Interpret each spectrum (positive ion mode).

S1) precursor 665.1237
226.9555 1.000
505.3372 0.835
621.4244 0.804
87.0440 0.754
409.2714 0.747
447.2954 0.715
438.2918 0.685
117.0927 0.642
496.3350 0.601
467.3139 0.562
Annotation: By mass alone: 117.0927 C6H13O2+, 87.0440 C4H7O2+. It comes off at 11.5 min.

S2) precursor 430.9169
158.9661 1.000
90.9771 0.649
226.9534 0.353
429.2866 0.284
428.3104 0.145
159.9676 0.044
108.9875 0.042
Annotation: Probably not a sample metabolite as such: salt cluster ion, C6H6O12Na7+. Estimated probability 0.84. It comes off at 11.5 min.

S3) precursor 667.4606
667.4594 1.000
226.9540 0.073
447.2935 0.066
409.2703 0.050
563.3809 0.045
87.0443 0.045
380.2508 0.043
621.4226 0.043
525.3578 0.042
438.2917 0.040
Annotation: Precursor loses C2H6O to 621.4226. By mass alone: 87.0443 C4H7O2+. It comes off at 11.5 min.

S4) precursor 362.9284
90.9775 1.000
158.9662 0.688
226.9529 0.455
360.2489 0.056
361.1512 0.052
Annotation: Reads as inorganic or metal-containing ion. Estimated probability 0.80. It comes off at 11.5 min.

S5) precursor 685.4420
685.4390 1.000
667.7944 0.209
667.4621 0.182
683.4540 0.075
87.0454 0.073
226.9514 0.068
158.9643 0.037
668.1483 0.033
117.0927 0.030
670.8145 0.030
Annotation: Tentative composition C42H63NaO4P+. Another ion of the same compound would help confirm this. It comes off at 11.6 min.

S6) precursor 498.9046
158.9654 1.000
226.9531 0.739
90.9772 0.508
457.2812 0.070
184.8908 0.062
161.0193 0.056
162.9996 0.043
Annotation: Probably not a sample metabolite as such: salt cluster ion, C7H3O10F6Na6+. Estimated probability 0.96. It comes off at 11.6 min.

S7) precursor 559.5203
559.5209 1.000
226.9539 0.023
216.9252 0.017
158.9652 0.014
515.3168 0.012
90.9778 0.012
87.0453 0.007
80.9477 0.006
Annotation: Composition C34H68N2NaO2+; not identified further. Another ion of the same compound would help confirm this. It comes off at 11.7 min.

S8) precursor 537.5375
282.2808 1.000 [C18H36NO+]
299.3077 0.235 [C18H39N2O+]
283.2855 0.209
281.2962 0.170 [C18H37N2+]
300.3084 0.050
Annotation: Tentatively N-[2-(hexadecanoylamino)ethyl]hexadecanamide, CCCCCCCCCCCCCCCC(=O)NCCNC(=O)CCCCCCCCCCCCCCC or a related isomer (C34H68N2O2, [M+H]+). Class: Fatty Acyls. Estimated probability 0.68. It comes off at 11.7 min.
Possible structures for C34H68N2O2 [M+H]+ (probability): 0.68 N-[2-(hexadecanoylamino)ethyl]hexadecanamide, CCCCCCCCCCCCCCCC(=O)NCCNC(=O)CCCCCCCCCCCCCCC; 0.32 none of these

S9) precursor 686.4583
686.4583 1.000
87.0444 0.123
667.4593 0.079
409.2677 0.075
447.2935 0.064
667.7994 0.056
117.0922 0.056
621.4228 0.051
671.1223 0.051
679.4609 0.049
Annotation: By mass alone: 117.0922 C6H13O2+, 87.0444 C4H7O2+. It comes off at 11.7 min.

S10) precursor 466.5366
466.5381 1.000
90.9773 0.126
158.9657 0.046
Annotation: Reads as inorganic or metal-containing ion. Estimated probability 0.80. It comes off at 11.8 min.

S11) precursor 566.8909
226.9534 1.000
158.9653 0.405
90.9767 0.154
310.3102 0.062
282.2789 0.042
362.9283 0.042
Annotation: Reads as inorganic or metal-containing ion. Estimated probability 0.80. It comes off at 11.9 min.

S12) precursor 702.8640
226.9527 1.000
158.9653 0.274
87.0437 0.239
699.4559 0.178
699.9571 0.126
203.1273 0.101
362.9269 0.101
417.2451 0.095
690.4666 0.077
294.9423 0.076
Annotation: Probably not a sample metabolite as such: salt cluster ion, C7H14O21P2Na9+. A better scan would help confirm this. Estimated probability 0.79. It comes off at 12.0 min.

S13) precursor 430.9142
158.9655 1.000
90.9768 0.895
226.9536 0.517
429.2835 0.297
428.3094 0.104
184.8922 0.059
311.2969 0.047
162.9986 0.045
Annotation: Probably not a sample metabolite as such: salt cluster ion, C6H6O12Na7+. Estimated probability 0.84. It comes off at 12.1 min.

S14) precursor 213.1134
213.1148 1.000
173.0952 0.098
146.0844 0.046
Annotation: Likely formula C12H12N4 ([M+H]+, ion C12H13N4+). A better scan would help confirm this. Estimated probability 0.81. It comes off at 12.2 min.
Possible structures for C12H12N4 [M+H]+ (probability): 0.27 Cc1cc2ncccc2c2nc(N)n(C)c12; 0.04 3,4-dimethylimidazo[4,5-h]quinolin-2-amine, Cc1cc2cccnc2c2nc(N)n(C)c12; 0.69 none of these

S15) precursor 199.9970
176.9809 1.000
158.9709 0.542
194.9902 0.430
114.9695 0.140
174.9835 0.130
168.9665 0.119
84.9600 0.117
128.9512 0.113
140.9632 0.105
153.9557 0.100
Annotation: Reads as inorganic or metal-containing ion. A better scan would help confirm this. Estimated probability 0.78. It comes off at 12.4 min.

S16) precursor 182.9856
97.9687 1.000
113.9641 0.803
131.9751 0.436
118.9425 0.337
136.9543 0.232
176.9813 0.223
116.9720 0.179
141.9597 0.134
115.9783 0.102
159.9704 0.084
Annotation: Reads as inorganic or metal-containing ion. Estimated probability 0.80. It comes off at 12.5 min.

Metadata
Sample origin: Mus musculus
Instrument: maXis
Preparation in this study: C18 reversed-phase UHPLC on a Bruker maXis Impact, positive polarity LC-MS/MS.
Study design: Mouse samples analysed by C18 reversed-phase LC-MS/MS in 96-well plate format as part of a SEED project.
Sample: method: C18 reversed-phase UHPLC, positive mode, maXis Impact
Project: SEED - select analysis files
Tags: SEED
